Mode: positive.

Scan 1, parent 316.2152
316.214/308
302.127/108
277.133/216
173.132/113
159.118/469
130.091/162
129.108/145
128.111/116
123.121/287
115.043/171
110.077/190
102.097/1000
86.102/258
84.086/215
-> Ion formula probably C16H30NO5+. This scan alone may not settle the call. Much of the strong signal is not assigned to this ion. RT 3.1 min.

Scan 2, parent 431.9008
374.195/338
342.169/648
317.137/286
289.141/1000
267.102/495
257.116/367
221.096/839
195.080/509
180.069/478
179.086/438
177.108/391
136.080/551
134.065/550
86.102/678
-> Unassigned. RT 3.2 min.

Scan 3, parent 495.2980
495.298/1000 C28H39N4O4+ (precursor)
479.275/45
478.271/116 C28H36N3O4+
467.275/93
466.272/266 C27H36N3O4+
452.256/79 C26H34N3O4+
421.215/94 C25H29N2O4+
350.177/51 C22H24NO3+
253.089/35 C16H13O3+
225.094/70 C15H13O2+
155.122/94
129.143/47
112.117/59
100.081/37
-> C28H39N4O4+; most likely C28H38N4O4 as [M+H]+. No structure assigned. RT 3.3 min.
Candidates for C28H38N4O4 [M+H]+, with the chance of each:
0.17 O=C1CC2NCCCNCCCCN(CCCN1)C(=O)CCc1ccc(O)c(c1)Oc1ccc2cc1 (in silico)
0.83 not listed

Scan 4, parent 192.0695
147.067/66
146.065/1000 C6H12NOS+
132.049/150 C5H10NOS+
129.054/46
128.054/550 C6H10NS+
118.070/65 C5H12NS+
104.054/21
91.060/26
-> Tentatively N-acetyl-dl-methionine, CSCCC(NC(C)=O)C(=O)O (C7H13NO3S, [M+H]+). RT 3.2 min.
Candidates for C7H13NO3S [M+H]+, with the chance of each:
0.52 N-acetyl-dl-methionine, CSCCC(NC(C)=O)C(=O)O
0.05 CC(=O)CNC(CCS)C(=O)O
0.43 not listed

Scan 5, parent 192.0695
147.068/63
146.065/1000 C6H12NOS+
132.049/206 C5H10NOS+
129.055/49
128.054/524 C6H10NS+
118.070/52 C5H12NS+
104.055/23
91.060/22
-> Tentatively N-acetyl-dl-methionine, CSCCC(NC(C)=O)C(=O)O (C7H13NO3S, [M+H]+). Class: Carboxylic acids and derivatives. RT 3.3 min.
Candidates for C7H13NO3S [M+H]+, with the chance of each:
0.52 N-acetyl-dl-methionine, CSCCC(NC(C)=O)C(=O)O
0.05 CC(=O)CNC(CCS)C(=O)O
0.43 not listed

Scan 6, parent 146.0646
146.065/332 C6H12NOS+ (precursor)
132.051/42
130.070/27
130.048/51
129.053/294
128.054/1000 C6H10NS+
118.070/59 C5H12NS+
117.061/79
105.050/75
103.059/28
101.043/26
95.053/23
91.060/149
77.046/25
-> C6H12NOS+; most likely C6H11NOS as [M+H]+. No structure assigned. This scan alone may not settle the call. RT 3.2 min.

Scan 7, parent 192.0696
147.067/64
146.064/1000 C6H12NOS+
132.049/125 C5H10NOS+
129.054/51 C6H9O3+
128.054/536 C6H10NS+
118.071/81 C5H12NS+
91.060/30
-> Tentatively N-acetyl-dl-methionine, CSCCC(NC(C)=O)C(=O)O (C7H13NO3S, [M+H]+). RT 3.2 min.
Candidates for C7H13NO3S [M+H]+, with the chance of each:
0.52 N-acetyl-dl-methionine, CSCCC(NC(C)=O)C(=O)O
0.05 CC(=O)CNC(CCS)C(=O)O
0.43 not listed

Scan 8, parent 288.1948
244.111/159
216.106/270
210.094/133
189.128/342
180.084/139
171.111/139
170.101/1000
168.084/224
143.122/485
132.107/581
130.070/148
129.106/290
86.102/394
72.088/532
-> Ion formula probably C13H26N3O4+. This scan alone may not settle the call. Much of the strong signal is not assigned to this ion. RT 3.2 min.

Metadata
Species: Mus musculus
Acquired on: impact
Extract: 50% methanol
Method: LC-MS C18 positive ESI, maXis Impact
Time: day 28 post-infection
Latitude and longitude as deposited: 32.84 N, 117.26 W
Infection phase: post
Health: healthy
Material: feces
Treatment: uninfected control
